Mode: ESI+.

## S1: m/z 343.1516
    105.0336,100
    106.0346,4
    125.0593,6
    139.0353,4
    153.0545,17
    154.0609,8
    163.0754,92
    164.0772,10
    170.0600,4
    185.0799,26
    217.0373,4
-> Main product ions: 185.0799 C9H13O4+, 163.0754 C10H11O2+, 153.0545 C8H9O3+, 105.0336 C7H5O+. Tentatively Di(propylene glycol) dibenzoate, CC(COCC(C)OC(=O)c1ccccc1)OC(=O)c1ccccc1 (C20H22O5, [M+H]+). Likely class: Benzene and substituted derivatives. Elutes at 2.2 min.
Ranked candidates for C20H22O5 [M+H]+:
Di(propylene glycol) dibenzoate, CC(COCC(C)OC(=O)c1ccccc1)OC(=O)c1ccccc1: 0.59
2-(2-benzoyloxypropoxy)propyl benzoate, CC(COC(=O)c1ccccc1)OCC(C)OC(=O)c1ccccc1: 0.11
3-(3-benzoyloxypropoxy)propyl benzoate, O=C(OCCCOCCCOC(=O)c1ccccc1)c1ccccc1: 0.10
2-(1-benzoyloxypropan-2-yloxy)propyl benzoate, CC(COC(=O)c1ccccc1)OC(C)COC(=O)c1ccccc1: 0.09
none of these: 0.11

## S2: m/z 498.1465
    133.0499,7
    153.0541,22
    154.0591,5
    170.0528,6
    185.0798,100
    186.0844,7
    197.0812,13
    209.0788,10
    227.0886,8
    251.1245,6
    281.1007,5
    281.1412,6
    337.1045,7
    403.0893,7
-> Best ion formula, uncertain: C19H29N3NaO9S+. This ion alone may not settle the call. Elutes at 2.5 min.

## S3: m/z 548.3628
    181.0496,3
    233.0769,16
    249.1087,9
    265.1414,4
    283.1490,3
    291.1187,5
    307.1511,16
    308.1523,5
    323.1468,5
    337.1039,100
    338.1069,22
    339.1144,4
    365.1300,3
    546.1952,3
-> Best ion formula, uncertain: C24H54NO12+. A better scan would help confirm this. Much of the strong signal is not assigned to this ion. Elutes at 3.3 min.

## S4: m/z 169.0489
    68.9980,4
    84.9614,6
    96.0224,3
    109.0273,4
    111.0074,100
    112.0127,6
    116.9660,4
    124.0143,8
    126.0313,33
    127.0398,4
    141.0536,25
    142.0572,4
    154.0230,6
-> Losses from the precursor: CO to 141.0536. Main product ions: 141.0536 C7H9O3+, 111.0074 C5H3O3+. Tentatively 2,6-Dimethoxyquinone, COC1=CC(=O)C=C(OC)C1=O (C8H8O4, [M+H]+). Elutes at 1.8 min.
Ranked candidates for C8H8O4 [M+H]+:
2,6-Dimethoxyquinone, COC1=CC(=O)C=C(OC)C1=O: 0.60
2,5-Dimethoxy-1,4-benzoquinone, COC1=CC(=O)C(OC)=CC1=O: 0.14
4,5-dimethoxycyclohexa-3,5-diene-1,2-dione, COC1=CC(=O)C(=O)C=C1OC: 0.05
3,5-dimethoxycyclohexa-3,5-diene-1,2-dione, COC1=CC(=O)C(=O)C(OC)=C1: 0.04
none of these: 0.17

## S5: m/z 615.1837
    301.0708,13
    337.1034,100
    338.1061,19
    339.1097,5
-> Candidate ion formulas, none certain: C34H31O11+ (100% of fragment height). Elutes at 2.7 min.

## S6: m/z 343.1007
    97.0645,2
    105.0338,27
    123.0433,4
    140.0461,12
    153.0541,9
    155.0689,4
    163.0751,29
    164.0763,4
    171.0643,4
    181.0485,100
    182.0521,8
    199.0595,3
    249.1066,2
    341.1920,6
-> Losses from the precursor: C6H10O5 to 181.0485. [M+H-H2O]+ of C15H20O10; a weak lead is COc1cc(C(=O)OCC2OC(O)C(O)C(O)C2O)cc(OC)c1O or something close to it. Elutes at 3.3 min.
Ranked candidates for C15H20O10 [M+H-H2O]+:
COc1cc(C(=O)OCC2OC(O)C(O)C(O)C2O)cc(OC)c1O: 0.42
Benzoic acid + 1O, 2MeO, O-Hex, COc1cc(C(=O)OC2OC(CO)C(O)C(O)C2O)cc(OC)c1O: 0.08
COc1cc(C(=O)OC2C(O)OC(CO)C(O)C2O)cc(OC)c1O: 0.03
COc1cc(C(=O)OC2C(O)C(O)OC(CO)C2O)cc(OC)c1O (in silico): 0.03
none of these: 0.44

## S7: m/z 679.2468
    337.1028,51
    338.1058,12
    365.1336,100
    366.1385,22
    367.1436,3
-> Candidate ion formulas, none certain: C29H43O18+ (100% of fragment height). Elutes at 2.8 min.

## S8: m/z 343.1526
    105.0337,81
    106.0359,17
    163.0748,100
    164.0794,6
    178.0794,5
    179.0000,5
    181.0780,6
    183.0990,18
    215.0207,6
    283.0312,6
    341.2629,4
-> [M+H]+ of C20H22O5; a weak lead is Di(propylene glycol) dibenzoate, CC(COCC(C)OC(=O)c1ccccc1)OC(=O)c1ccccc1 or something close to it. A better scan would help confirm this. Elutes at 1.2 min.
Ranked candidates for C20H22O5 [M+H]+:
Di(propylene glycol) dibenzoate, CC(COCC(C)OC(=O)c1ccccc1)OC(=O)c1ccccc1: 0.44
3-(3-benzoyloxypropoxy)propyl benzoate, O=C(OCCCOCCCOC(=O)c1ccccc1)c1ccccc1: 0.20
2-(2-benzoyloxypropoxy)propyl benzoate, CC(COC(=O)c1ccccc1)OCC(C)OC(=O)c1ccccc1: 0.12
3-(2-benzoyloxypropoxy)propyl benzoate, CC(COCCCOC(=O)c1ccccc1)OC(=O)c1ccccc1: 0.09
none of these: 0.15

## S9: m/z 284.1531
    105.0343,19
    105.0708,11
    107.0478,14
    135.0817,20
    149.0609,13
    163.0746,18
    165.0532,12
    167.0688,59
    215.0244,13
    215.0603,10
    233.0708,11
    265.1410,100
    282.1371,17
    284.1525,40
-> Best ion formula, uncertain: C13H24NaO5+. What was isolated is the M+1 isotope of that ion. Elutes at 2.8 min.

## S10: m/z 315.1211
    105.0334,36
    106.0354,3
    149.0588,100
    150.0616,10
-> [M+H]+ of C18H18O5, probably Diethylene glycol dibenzoate, O=C(OCCOCCOC(=O)c1ccccc1)c1ccccc1. A better scan would help confirm this. Elutes at 2.2 min.
Ranked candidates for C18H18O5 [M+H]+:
Diethylene glycol dibenzoate, O=C(OCCOCCOC(=O)c1ccccc1)c1ccccc1: 0.82
none of these: 0.18

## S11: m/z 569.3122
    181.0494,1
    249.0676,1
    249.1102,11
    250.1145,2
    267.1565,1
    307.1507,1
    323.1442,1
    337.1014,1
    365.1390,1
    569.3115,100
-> [M+Na]+ of C24H50O13, probably dodecaethylene glycol, OCCOCCOCCOCCOCCOCCOCCOCCOCCOCCOCCOCCO. This ion alone may not settle the call. Elutes at 3.3 min.

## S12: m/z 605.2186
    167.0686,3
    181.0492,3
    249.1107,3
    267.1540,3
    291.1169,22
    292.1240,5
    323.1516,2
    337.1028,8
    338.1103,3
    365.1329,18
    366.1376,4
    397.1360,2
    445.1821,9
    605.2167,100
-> [M+Na]+ of C28H38O13; probably Lyoniresinol 9'-glucoside, COc1cc(C2c3c(cc(OC)c(O)c3OC)CC(CO)C2COC2OC(CO)C(O)C(O)C2O)cc(OC)c1O or a near isomer. Elutes at 3.2 min.
Ranked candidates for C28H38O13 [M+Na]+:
Lyoniresinol 9'-glucoside, COc1cc(C2c3c(cc(OC)c(O)c3OC)CC(CO)C2COC2OC(CO)C(O)C(O)C2O)cc(OC)c1O: 0.71
Lyoniresinol 9-glucoside, COc1cc(C2c3c(cc(OC)c(O)c3OC)CC(COC3OC(CO)C(O)C(O)C3O)C2CO)cc(OC)c1O: 0.03
none of these: 0.26

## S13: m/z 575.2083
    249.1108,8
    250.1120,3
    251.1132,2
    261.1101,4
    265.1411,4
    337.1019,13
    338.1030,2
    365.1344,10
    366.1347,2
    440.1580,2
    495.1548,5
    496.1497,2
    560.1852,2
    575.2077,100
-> Main product ions: 495.1548 C23H27O12+, 365.1344 C20H22NaO5+, 337.1019 C18H18NaO5+. [M+Na]+ of C27H36O12; probably Lyoniside, COc1cc(C2c3c(cc(OC)c(O)c3OC)CC(CO)C2COC2OCC(O)C(O)C2O)cc(OC)c1O or a near isomer. Elutes at 3.3 min.
Ranked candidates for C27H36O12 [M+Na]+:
Lyoniside, COc1cc(C2c3c(cc(OC)c(O)c3OC)CC(CO)C2COC2OCC(O)C(O)C2O)cc(OC)c1O: 0.42
none of these: 0.58

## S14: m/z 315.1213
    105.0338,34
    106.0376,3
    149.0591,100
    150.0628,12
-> [M+H]+ of C18H18O5, probably Diethylene glycol dibenzoate, O=C(OCCOCCOC(=O)c1ccccc1)c1ccccc1. A better scan would help confirm this. Elutes at 1.6 min.
Ranked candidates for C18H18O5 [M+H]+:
Diethylene glycol dibenzoate, O=C(OCCOCCOC(=O)c1ccccc1)c1ccccc1: 0.81
none of these: 0.19

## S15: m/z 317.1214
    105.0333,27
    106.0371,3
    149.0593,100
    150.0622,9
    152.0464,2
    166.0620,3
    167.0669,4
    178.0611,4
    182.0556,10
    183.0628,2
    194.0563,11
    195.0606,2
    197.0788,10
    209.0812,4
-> Best ion formula, uncertain: C14H21O8+. The call may need more than this one scan. Elutes at 2.5 min.

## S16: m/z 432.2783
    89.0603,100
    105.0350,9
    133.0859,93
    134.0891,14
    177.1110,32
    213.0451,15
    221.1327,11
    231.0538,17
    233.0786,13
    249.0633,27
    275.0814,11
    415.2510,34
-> Losses from the precursor: NH3 to 415.2510. [M+NH4]+ of C18H38O10, probably Nonaethylene glycol, OCCOCCOCCOCCOCCOCCOCCOCCOCCO. Likely class: Organooxygen compounds. Elutes at 3.0 min.
Ranked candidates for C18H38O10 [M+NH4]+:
Nonaethylene glycol, OCCOCCOCCOCCOCCOCCOCCOCCOCCO: 0.84
none of these: 0.16

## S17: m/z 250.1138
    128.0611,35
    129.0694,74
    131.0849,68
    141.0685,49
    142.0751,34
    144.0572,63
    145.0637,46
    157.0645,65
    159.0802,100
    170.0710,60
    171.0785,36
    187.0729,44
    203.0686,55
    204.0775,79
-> Best ion formula, uncertain: C14H17O4+. What was isolated is the M+1 isotope of that ion. Elutes at 3.3 min.

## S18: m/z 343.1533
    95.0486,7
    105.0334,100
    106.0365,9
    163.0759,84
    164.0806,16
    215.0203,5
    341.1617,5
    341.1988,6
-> Peaks explained: 163.0759 C10H11O2+, 105.0334 C7H5O+. Tentatively Di(propylene glycol) dibenzoate, CC(COCC(C)OC(=O)c1ccccc1)OC(=O)c1ccccc1 (C20H22O5, [M+H]+). Likely class: Benzene and substituted derivatives. Elutes at 2.8 min.
Ranked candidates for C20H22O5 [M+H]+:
Di(propylene glycol) dibenzoate, CC(COCC(C)OC(=O)c1ccccc1)OC(=O)c1ccccc1: 0.60
2-(2-benzoyloxypropoxy)propyl benzoate, CC(COC(=O)c1ccccc1)OCC(C)OC(=O)c1ccccc1: 0.11
3-(3-benzoyloxypropoxy)propyl benzoate, O=C(OCCCOCCCOC(=O)c1ccccc1)c1ccccc1: 0.10
2-(1-benzoyloxypropan-2-yloxy)propyl benzoate, CC(COC(=O)c1ccccc1)OC(C)COC(=O)c1ccccc1: 0.09
none of these: 0.10

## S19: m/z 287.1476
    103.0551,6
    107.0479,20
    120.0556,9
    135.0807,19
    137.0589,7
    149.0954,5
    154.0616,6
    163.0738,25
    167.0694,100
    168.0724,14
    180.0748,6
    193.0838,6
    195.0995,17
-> Tentatively COc1cc(CCCO)cc(OC)c1OC(CO)CO (C14H22O6, [M+H]+). Likely class: Benzene and substituted derivatives. Elutes at 2.8 min.
Ranked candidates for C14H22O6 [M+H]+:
COc1cc(CCCO)cc(OC)c1OC(CO)CO: 0.65
none of these: 0.35

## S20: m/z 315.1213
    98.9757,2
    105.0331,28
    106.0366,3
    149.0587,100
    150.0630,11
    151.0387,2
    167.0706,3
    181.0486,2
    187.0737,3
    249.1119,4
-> [M+H]+ of C18H18O5, probably Diethylene glycol dibenzoate, O=C(OCCOCCOC(=O)c1ccccc1)c1ccccc1. A better scan would help confirm this. Elutes at 3.3 min.
Ranked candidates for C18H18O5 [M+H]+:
Diethylene glycol dibenzoate, O=C(OCCOCCOC(=O)c1ccccc1)c1ccccc1: 0.81
none of these: 0.19

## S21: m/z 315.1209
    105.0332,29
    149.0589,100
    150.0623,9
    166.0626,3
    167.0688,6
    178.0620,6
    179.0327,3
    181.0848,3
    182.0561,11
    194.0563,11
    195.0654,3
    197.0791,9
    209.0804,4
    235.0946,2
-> [M+H]+ of C18H18O5, probably Diethylene glycol dibenzoate, O=C(OCCOCCOC(=O)c1ccccc1)c1ccccc1. Elutes at 2.5 min.
Ranked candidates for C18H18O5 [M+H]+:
Diethylene glycol dibenzoate, O=C(OCCOCCOC(=O)c1ccccc1)c1ccccc1: 0.79
none of these: 0.21

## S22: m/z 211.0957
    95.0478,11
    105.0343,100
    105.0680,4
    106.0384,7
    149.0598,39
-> Main product ions: 149.0598 C9H9O2+, 105.0343 C7H5O+, 95.0478 C6H7O+. [M+H]+ of C11H14O4, probably 2-(2-Hydroxyethoxy)ethyl benzoate, O=C(OCCOCCO)c1ccccc1. Likely class: Benzene and substituted derivatives. Elutes at 0.7 min.
Ranked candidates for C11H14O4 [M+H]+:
2-(2-Hydroxyethoxy)ethyl benzoate, O=C(OCCOCCO)c1ccccc1: 0.74
none of these: 0.26

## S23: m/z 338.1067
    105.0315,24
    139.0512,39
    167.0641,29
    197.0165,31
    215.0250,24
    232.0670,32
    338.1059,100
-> Best ion formula, uncertain: C18H18NaO5+. What was isolated is the M+1 isotope of that ion. Elutes at 3.2 min.

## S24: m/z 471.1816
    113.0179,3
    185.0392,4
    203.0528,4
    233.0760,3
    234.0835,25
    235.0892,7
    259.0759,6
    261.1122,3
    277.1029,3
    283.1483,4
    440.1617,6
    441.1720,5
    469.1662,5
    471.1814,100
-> Losses from the precursor: CH2O to 441.1720. Ion C20H32NaO11+, likely [M+Na]+ of C20H32O11; structure open. Elutes at 2.8 min.

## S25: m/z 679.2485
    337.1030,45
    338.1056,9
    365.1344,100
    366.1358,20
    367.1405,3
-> Candidate ion formulas, none certain: C29H43O18+ (96% of fragment height). Elutes at 1.7 min.

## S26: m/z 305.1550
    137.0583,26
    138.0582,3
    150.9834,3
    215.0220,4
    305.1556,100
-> [M+Na]+ of C12H26O7, probably Hexaethylene glycol, OCCOCCOCCOCCOCCOCCO. This ion alone may not settle the call. Elutes at 2.0 min.

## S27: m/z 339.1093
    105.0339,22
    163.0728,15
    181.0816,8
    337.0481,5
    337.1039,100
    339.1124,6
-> Tentatively Diethylene glycol dibenzoate, O=C(OCCOCCOC(=O)c1ccccc1)c1ccccc1 (C18H18O5, [M+Na]+). What was isolated is the M+2 isotope of that ion. Elutes at 1.4 min.

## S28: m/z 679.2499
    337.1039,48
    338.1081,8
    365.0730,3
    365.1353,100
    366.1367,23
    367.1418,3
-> Candidate ion formulas, none certain: C29H43O18+ (96% of fragment height). Elutes at 1.2 min.

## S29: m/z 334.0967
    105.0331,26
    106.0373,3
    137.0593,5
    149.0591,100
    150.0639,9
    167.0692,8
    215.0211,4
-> No annotation. Elutes at 2.3 min.

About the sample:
Organism or sample type: Homo sapiens
MS platform: maXis
Preparation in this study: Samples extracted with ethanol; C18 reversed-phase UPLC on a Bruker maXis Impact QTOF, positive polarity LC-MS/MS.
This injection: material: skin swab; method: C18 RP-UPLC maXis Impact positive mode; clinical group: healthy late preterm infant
